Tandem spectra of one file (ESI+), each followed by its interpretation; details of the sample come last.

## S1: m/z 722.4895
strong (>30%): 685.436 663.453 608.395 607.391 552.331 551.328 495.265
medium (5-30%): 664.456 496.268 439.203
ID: Unassigned. RT = 9.8 min

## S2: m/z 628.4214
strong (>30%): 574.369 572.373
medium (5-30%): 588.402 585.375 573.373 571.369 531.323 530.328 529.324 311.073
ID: Tentative formulas, best first: C34H62NO7S+ 0.11. RT = 10.0 min

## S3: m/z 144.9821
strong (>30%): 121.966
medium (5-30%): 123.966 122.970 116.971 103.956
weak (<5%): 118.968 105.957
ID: Likely inorganic or metal-containing ion. RT = 10.5 min

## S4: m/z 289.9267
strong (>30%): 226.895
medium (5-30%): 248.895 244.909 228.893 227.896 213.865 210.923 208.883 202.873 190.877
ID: Likely inorganic or metal-containing ion. RT = 12.7 min

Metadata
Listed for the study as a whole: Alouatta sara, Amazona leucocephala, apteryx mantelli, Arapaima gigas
Instrument: maXis
Sample: method: Kinetex Polar C18, qTOF maXis, positive mode; extract: methanol, 6x diluted
Data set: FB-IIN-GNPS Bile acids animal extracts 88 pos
